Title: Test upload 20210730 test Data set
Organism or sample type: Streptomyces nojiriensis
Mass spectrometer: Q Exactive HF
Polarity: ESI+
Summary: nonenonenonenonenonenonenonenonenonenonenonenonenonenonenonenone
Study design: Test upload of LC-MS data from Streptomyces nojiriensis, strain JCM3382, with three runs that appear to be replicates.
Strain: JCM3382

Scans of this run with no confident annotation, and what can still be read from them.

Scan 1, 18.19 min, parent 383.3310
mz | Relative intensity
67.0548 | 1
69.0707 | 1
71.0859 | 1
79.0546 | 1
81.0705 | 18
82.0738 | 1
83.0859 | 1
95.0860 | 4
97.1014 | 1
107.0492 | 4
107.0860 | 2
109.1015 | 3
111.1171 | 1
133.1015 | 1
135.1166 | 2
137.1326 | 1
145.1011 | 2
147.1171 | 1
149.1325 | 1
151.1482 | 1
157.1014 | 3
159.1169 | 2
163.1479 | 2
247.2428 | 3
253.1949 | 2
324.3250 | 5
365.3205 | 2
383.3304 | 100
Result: [M+H]+ of C27H42O; a weak lead is 3,5-cholestadien-7-one, CC(C)CCCC(C)C1CCC2C3C(=O)C=C4C=CCCC4(C)C3CCC12C or something close to it. Likely class: Steroids and steroid derivatives. Confidence 0.51.
Possible structures for C27H42O [M+H]+ (probability): 3,5-cholestadien-7-one, CC(C)CCCC(C)C1CCC2C3C(=O)C=C4C=CCCC4(C)C3CCC12C (0.23) | CC(C)CCCC(C)C1CCC2C3=CC=C4CC(=O)CCC4(C)C3CCC21C (0.20) | CC(C)CCCC(C)C1CCC2C3=CC(=O)C4CC=CCC4(C)C3CCC21C (0.06) | something else (0.51)
Fragment ions: 383.3304: C27H43O+ (precursor) | 365.3205: C27H41+ loss of H2O | 253.1949: C19H25+ | 247.2428: C18H31+ | 163.1479: C12H19+ | 159.1169: C12H15+ | 157.1014: C12H13+ | 151.1482: C11H19+ | 149.1325: C11H17+ | 147.1171: C11H15+ | 145.1011: C11H13+ | 137.1326: C10H17+ | 135.1166: C10H15+ | 133.1015: C10H13+ | 111.1171: C8H15+ | 109.1015: C8H13+ | 107.0860: C8H11+ | 107.0492: C7H7O+ | 97.1014: C7H13+ | 95.0860: C7H11+ | 83.0859: C6H11+ | 81.0705: C6H9+ | 79.0546: C6H7+ | 71.0859: C5H11+ | 69.0707: C5H9+ | 67.0548: C5H7+

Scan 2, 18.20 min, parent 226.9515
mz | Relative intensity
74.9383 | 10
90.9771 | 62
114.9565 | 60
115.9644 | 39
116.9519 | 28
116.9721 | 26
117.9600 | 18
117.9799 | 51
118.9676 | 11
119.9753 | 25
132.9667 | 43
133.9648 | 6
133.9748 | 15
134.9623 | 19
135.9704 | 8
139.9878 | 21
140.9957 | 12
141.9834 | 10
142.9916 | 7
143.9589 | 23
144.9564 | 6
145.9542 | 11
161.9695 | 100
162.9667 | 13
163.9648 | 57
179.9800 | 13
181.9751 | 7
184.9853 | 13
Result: Reads as inorganic or metal-containing ion. Confidence 0.80.

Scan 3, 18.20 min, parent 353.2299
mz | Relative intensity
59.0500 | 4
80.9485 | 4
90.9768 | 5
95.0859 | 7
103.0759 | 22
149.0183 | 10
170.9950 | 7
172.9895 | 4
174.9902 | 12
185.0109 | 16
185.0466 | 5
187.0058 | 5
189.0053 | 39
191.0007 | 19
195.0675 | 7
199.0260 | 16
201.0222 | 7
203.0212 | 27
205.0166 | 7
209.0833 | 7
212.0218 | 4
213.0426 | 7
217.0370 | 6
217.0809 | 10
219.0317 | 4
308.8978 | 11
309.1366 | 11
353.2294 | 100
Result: Ion formula probably C18H34NaO5+. This spectrum alone may not be enough to confirm it. Some main peaks are unassigned, so the spectrum may be mixed.
